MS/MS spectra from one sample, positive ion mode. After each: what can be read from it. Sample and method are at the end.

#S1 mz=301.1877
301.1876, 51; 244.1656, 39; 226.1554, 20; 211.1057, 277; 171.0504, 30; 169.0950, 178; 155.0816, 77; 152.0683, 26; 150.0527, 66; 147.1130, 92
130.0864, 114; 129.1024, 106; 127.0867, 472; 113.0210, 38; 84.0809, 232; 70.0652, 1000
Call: Tentatively glycylprolyllysine, NCCCCC(NC(=O)C1CCCN1C(=O)CN)C(=O)O or a related isomer (C13H24N4O4, [M+H]+). Class: Polypeptides. (p = 0.51). It comes off at 0.7 min.
Possible structures for C13H24N4O4 [M+H]+ (probability): glycylprolyllysine, NCCCCC(NC(=O)C1CCCN1C(=O)CN)C(=O)O (51%); other (49%)
Peaks: 301.1876 = precursor; 155.0816 = C7H11N2O2+; 147.1130 = C6H15N2O2+; 130.0864 = C6H12NO2+; 129.1024 = C6H13N2O+; 127.0867 = C6H11N2O+; 84.0809 = C5H10N+; 70.0652 = C4H8N+

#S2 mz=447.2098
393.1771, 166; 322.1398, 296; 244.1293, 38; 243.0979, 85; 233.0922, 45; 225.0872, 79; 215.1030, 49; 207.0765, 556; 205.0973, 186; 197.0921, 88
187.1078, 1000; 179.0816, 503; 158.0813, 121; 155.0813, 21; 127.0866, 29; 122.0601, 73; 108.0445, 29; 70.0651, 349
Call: Losses from the precursor: 3 H2O to 393.1771. Small ions: 158.0813 C7H12NO3+, 122.0601 C7H8NO+, 70.0651 C4H8N+. No formula scored well. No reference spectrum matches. It comes off at 0.9 min.

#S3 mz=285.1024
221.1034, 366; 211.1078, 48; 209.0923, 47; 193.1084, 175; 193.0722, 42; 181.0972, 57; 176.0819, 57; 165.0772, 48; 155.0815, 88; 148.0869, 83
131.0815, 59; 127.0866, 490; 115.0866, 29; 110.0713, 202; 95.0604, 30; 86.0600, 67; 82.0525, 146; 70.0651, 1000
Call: Small ions: 155.0815 C7H11N2O2+, 148.0869 C8H10N3+, 131.0815 C5H11N2O2+, 127.0866 C6H11N2O+, 110.0713 C5H8N3+, 86.0600 C4H8NO+, 70.0651 C4H8N+. Ranked ion formulas (unconfirmed): C11H17N4O3S+, score 0.27. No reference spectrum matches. It comes off at 0.8 min.

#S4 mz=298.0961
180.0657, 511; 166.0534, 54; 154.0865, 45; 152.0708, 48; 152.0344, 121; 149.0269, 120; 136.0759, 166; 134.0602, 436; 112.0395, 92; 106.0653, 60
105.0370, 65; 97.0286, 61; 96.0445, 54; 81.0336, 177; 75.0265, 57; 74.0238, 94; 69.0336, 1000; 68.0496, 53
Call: Ion C10H20NO7S+, likely [M+H]+ of C10H19NO7S; structure open. Class: Carboxylic acids and derivatives. (p = 0.76). It comes off at 0.8 min.
Peaks: 180.0657 = C9H10NO3+; 166.0534 = C5H12NO3S+; 154.0865 = C8H12NO2+; 152.0708 = C8H10NO2+; 152.0344 = C7H6NO3+; 149.0269 = C5H9O3S+; 136.0759 = C8H10NO+; 134.0602 = C8H8NO+; 112.0395 = C5H6NO2+; 106.0653 = C7H8N+; 105.0370 = C4H9OS+; 97.0286 = C5H5O2+; 96.0445 = C5H6NO+; 81.0336 = C5H5O+; 75.0265 = C3H7S+; 74.0238 = C2H4NO2+; 69.0336 = C4H5O+; 68.0496 = C4H6N+

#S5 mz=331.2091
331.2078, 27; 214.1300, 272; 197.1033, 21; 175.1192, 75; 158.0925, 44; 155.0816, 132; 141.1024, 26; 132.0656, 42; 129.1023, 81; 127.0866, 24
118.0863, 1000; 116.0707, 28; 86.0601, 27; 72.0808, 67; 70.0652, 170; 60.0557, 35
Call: Ion C13H27N6O4+, likely [M+H]+ of C13H26N6O4; structure open. This scan alone may not settle the call. (p = 0.91). It comes off at 0.8 min.
Peaks: 331.2078 = precursor; 214.1300 = C8H16N5O2+; 175.1192 = C6H15N4O2+; 158.0925 = C6H12N3O2+; 155.0816 = C7H11N2O2+; 132.0656 = C5H10NO3+; 129.1023 = C6H13N2O+; 118.0863 = C5H12NO2+; 72.0808 = C4H10N+; 70.0652 = C4H8N+

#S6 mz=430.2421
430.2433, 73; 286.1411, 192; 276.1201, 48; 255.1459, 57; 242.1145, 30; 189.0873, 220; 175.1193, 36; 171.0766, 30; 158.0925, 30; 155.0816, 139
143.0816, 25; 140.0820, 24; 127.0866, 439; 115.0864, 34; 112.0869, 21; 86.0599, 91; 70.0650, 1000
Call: Ion formula probably C17H32N7O6+. (p = 0.59). It comes off at 0.9 min.
Peaks: 430.2433 = precursor; 276.1201 = C10H18N3O6+; 255.1459 = C11H19N4O3+; 189.0873 = C7H13N2O4+; 155.0816 = C7H11N2O2+; 127.0866 = C6H11N2O+; 86.0599 = C4H8NO+; 70.0650 = C4H8N+

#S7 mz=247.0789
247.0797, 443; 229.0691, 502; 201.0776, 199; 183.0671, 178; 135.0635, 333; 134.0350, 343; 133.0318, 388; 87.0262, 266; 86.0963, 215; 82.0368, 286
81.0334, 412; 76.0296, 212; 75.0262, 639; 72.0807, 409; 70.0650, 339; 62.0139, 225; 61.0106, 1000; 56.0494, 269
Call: Losses from the precursor: H2O to 229.0691. Small ions: 81.0334 C5H5O+, 72.0807 C4H10N+, 70.0650 C4H8N+, 56.0494 C3H6N+. No formula scored well. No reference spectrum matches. It comes off at 1.0 min.

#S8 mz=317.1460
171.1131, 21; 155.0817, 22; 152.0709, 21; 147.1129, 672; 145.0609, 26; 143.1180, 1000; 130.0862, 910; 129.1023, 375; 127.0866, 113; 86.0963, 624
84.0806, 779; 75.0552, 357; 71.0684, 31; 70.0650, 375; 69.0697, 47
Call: Ion formula probably C12H21N4O6+. (p = 0.51). It comes off at 0.9 min.
Peaks: 147.1129 = C6H15N2O2+; 143.1180 = C7H15N2O+; 130.0862 = C6H12NO2+; 129.1023 = C6H13N2O+; 127.0866 = C6H11N2O+; 86.0963 = C5H12N+; 84.0806 = C5H10N+; 75.0552 = C2H7N2O+; 70.0650 = C4H8N+; 69.0697 = C5H9+

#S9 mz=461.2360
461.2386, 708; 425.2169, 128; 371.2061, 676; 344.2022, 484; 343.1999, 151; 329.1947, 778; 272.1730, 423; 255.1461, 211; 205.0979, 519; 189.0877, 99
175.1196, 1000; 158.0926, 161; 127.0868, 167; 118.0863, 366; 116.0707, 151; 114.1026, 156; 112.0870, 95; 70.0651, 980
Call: Losses from the precursor: C5H8O4 to 329.1947. Small ions: 158.0926 C6H12N3O2+, 127.0868 C6H11N2O+, 118.0863 C5H12NO2+, 116.0707 C5H10NO2+, 114.1026 C5H12N3+, 112.0870 C5H10N3+, 70.0651 C4H8N+. Ranked ion formulas (unconfirmed): C18H33N6O8+, score 0.13. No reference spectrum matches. It comes off at 0.8 min.

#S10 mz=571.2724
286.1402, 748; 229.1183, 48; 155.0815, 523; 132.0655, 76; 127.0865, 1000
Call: Ion formula probably C24H39N6O10+. Another ion of the same compound would help confirm this. (p = 0.63). It comes off at 0.9 min.
Peaks: 286.1402 = C12H20N3O5+; 229.1183 = C10H17N2O4+; 155.0815 = C7H11N2O2+; 132.0655 = C5H10NO3+; 127.0865 = C6H11N2O+

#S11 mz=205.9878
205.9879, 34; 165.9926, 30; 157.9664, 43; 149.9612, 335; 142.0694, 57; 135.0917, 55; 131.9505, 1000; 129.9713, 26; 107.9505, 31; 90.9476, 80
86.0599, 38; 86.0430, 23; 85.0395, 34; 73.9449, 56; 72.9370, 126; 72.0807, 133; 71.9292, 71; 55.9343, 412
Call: Reads as inorganic or metal-containing ion. (p = 0.80). It comes off at 1.0 min.

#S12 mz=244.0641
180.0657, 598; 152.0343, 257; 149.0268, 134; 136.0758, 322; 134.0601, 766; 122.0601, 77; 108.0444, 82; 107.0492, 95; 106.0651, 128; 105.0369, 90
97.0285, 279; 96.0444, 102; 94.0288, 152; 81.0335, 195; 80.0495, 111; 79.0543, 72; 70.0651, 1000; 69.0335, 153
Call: Ranked ion formulas (unconfirmed): C10H14NO4S+, score 0.87. Top candidate: [M+H]+ of C10H13NO4S. Under C10H14NO4S+: peaks explained: 180.0657 C9H10NO3+, 152.0343 C7H6NO3+, 149.0268 C5H9O3S+, 136.0758 C8H10NO+, 134.0601 C8H8NO+, 122.0601 C7H8NO+, 108.0444 C6H6NO+, 107.0492 C7H7O+, 106.0651 C7H8N+, 105.0369 C4H9OS+, 97.0285 C5H5O2+, 96.0444 C5H6NO+, 94.0288 C5H4NO+, 81.0335 C5H5O+, 80.0495 C5H6N+, 79.0543 C6H7+, 70.0651 C4H8N+, 69.0335 C4H5O+. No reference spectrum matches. It comes off at 0.8 min.

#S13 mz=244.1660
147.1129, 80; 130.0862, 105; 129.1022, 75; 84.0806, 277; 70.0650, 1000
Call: Tentatively Lysylproline, NCCCCC(N)C(=O)N1CCCC1C(=O)O or a related isomer (C11H21N3O3, [M+H]+). Class: Carboxylic acids and derivatives. (p = 0.50). It comes off at 0.7 min.
Possible structures for C11H21N3O3 [M+H]+ (probability): Lysylproline, NCCCCC(N)C(=O)N1CCCC1C(=O)O (8%); prolyllysine, NCCCCC(NC(=O)C1CCCN1)C(=O)O (8%); other (84%)
Peaks: 147.1129 = C6H15N2O2+ loss of C5H7NO; 130.0862 = C6H12NO2+; 129.1022 = C6H13N2O+; 84.0806 = C5H10N+; 70.0650 = C4H8N+

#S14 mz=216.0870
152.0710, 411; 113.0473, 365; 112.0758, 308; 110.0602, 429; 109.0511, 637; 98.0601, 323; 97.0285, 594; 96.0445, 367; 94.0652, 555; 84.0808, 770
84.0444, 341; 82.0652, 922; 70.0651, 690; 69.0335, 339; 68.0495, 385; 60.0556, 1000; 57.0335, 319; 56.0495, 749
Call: Ion C9H14NO5+, likely [M+H]+ of C9H13NO5; structure open. This scan alone may not settle the call. (p = 0.78). It comes off at 0.8 min.
Peaks: 152.0710 = C8H10NO2+ loss of CH2O2 + H2O; 112.0758 = C6H10NO+; 110.0602 = C6H8NO+; 98.0601 = C5H8NO+; 97.0285 = C5H5O2+; 96.0445 = C5H6NO+; 94.0652 = C6H8N+; 84.0808 = C5H10N+; 84.0444 = C4H6NO+; 82.0652 = C5H8N+; 70.0651 = C4H8N+; 69.0335 = C4H5O+; 68.0495 = C4H6N+; 57.0335 = C3H5O+; 56.0495 = C3H6N+

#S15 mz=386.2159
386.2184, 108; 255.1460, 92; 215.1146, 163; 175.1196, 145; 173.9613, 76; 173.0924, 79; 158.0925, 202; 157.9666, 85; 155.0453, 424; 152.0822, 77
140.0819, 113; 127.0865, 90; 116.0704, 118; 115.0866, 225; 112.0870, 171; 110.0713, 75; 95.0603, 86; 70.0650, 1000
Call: Small ions: 173.0924 C7H13N2O3+, 158.0925 C6H12N3O2+, 155.0453 C6H7N2O3+, 152.0822 C7H10N3O+, 140.0819 C6H10N3O+, 127.0865 C6H11N2O+, 116.0704 C5H10NO2+, 115.0866 C5H11N2O+, 112.0870 C5H10N3+, 110.0713 C5H8N3+, 95.0603 C5H7N2+, 70.0650 C4H8N+. No formula scored well. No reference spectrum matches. It comes off at 0.8 min.

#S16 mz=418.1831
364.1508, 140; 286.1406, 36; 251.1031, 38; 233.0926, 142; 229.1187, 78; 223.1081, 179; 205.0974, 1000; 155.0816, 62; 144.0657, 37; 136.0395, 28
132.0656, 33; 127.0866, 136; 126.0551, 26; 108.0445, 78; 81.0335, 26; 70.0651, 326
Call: Losses from the precursor: 3 H2O to 364.1508. Small ions: 155.0816 C7H11N2O2+, 127.0866 C6H11N2O+, 108.0445 C6H6NO+, 70.0651 C4H8N+. Ranked ion formulas (unconfirmed): C17H28N3O9+, score 0.25. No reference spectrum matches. It comes off at 0.9 min.

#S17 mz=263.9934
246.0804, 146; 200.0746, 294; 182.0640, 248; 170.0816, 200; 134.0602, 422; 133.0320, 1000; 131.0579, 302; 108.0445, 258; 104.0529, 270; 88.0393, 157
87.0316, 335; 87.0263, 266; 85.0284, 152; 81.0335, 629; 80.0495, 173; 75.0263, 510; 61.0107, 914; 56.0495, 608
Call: Reads as inorganic or metal-containing ion. This scan alone may not settle the call. (p = 0.78). It comes off at 1.0 min.

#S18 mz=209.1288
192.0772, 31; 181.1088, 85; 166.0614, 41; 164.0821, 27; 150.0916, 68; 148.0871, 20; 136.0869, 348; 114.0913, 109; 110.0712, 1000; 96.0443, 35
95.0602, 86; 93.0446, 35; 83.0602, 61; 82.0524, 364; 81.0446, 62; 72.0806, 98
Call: Ion formula probably C11H17N2O2+. It comes off at 0.9 min.

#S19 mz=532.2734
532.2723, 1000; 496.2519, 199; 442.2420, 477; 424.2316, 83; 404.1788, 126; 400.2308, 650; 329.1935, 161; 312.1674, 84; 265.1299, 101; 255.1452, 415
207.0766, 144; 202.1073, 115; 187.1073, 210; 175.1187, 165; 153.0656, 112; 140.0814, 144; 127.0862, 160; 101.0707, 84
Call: Losses from the precursor: 2 H2O to 496.2519, C5H8O4 to 400.2308, C8H13NO5 to 329.1935. Small ions: 153.0656 C7H9N2O2+, 140.0814 C6H10N3O+, 101.0707 C4H9N2O+. No formula scored well. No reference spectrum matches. It comes off at 0.9 min.

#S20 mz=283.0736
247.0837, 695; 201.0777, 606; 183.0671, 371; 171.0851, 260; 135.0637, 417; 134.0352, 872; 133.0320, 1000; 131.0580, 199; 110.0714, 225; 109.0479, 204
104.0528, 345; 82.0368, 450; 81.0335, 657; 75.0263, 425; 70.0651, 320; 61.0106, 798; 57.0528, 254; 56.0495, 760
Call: Small ions: 81.0335 C5H5O+, 70.0651 C4H8N+, 56.0495 C3H6N+. No formula scored well. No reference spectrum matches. It comes off at 1.0 min.

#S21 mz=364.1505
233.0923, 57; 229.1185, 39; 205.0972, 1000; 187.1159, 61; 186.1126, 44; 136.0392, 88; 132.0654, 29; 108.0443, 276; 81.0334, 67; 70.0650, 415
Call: Ranked ion formulas (unconfirmed): C17H22N3O6+, score 0.87. Top candidate: [M+H]+ of C17H21N3O6. Under C17H22N3O6+: fragments: 233.0923 C12H13N2O3+, 205.0972 C11H13N2O2+, 186.1126 C9H16NO3+, 136.0392 C7H6NO2+, 108.0443 C6H6NO+, 81.0334 C5H5O+, 70.0650 C4H8N+. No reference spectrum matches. It comes off at 0.9 min.

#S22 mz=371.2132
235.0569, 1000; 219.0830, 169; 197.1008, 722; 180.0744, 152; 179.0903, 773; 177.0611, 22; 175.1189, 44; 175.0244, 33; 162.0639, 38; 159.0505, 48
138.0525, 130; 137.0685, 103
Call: The ion is C12H28N8NaO4+. Class: Carboxylic acids and derivatives. (p = 1.00). It comes off at 0.8 min.
Peaks: 197.1008 = C6H14N4NaO2+; 180.0744 = C6H11N3NaO2+; 179.0903 = C6H12N4NaO+; 175.1189 = C6H15N4O2+; 137.0685 = C5H10N2NaO+

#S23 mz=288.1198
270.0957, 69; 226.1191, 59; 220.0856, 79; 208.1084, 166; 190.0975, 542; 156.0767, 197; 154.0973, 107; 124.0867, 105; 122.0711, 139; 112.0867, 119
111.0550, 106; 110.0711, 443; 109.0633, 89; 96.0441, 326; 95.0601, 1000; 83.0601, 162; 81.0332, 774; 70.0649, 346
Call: Ion formula probably C11H18N3O6+. This scan alone may not settle the call. (p = 0.61). It comes off at 0.8 min.
Peaks: 226.1191 = C10H16N3O3+ loss of CH2O3; 208.1084 = C10H14N3O2+ loss of CH4O4; 190.0975 = C10H12N3O+ loss of CH6O5; 156.0767 = C6H10N3O2+; 154.0973 = C7H12N3O+; 124.0867 = C6H10N3+; 122.0711 = C6H8N3+; 112.0867 = C5H10N3+; 111.0550 = C5H7N2O+; 110.0711 = C5H8N3+; 96.0441 = C5H6NO+; 95.0601 = C5H7N2+; 83.0601 = C4H7N2+; 81.0332 = C5H5O+; 70.0649 = C4H8N+

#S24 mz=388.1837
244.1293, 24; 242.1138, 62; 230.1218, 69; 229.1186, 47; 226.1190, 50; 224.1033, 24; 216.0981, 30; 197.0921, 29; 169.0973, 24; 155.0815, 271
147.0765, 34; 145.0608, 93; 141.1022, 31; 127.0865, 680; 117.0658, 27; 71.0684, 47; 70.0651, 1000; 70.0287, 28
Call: Ion C15H26N5O7+, likely [M+H]+ of C15H25N5O7; structure open. Class: Polypeptides. (p = 0.77). It comes off at 0.9 min.
Peaks: 242.1138 = C10H16N3O4+; 229.1186 = C10H17N2O4+; 226.1190 = C10H16N3O3+; 155.0815 = C7H11N2O2+; 145.0608 = C5H9N2O3+; 127.0865 = C6H11N2O+; 70.0651 = C4H8N+

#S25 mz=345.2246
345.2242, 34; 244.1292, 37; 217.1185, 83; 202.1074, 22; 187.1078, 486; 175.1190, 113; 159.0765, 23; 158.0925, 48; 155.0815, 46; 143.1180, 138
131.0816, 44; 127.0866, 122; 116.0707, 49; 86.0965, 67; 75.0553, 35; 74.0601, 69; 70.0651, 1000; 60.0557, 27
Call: Ion C14H29N6O4+, likely [M+H]+ of C14H28N6O4; structure open. (p = 0.87). It comes off at 0.9 min.
Peaks: 345.2242 = precursor; 217.1185 = C9H17N2O4+; 187.1078 = C8H15N2O3+; 175.1190 = C6H15N4O2+; 158.0925 = C6H12N3O2+; 155.0815 = C7H11N2O2+; 143.1180 = C7H15N2O+; 131.0816 = C5H11N2O2+; 127.0866 = C6H11N2O+; 116.0707 = C5H10NO2+; 86.0965 = C5H12N+; 74.0601 = C3H8NO+; 70.0651 = C4H8N+

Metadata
Organism or sample type: Burkholderia
Mass spectrometer: Orbitrap ID-X
Preparation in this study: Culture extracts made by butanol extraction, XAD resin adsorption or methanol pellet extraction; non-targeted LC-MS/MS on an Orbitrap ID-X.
Medium: 2S4G
Method: Orbitrap ID-X LC-MS/MS
Extract: butanol
Study: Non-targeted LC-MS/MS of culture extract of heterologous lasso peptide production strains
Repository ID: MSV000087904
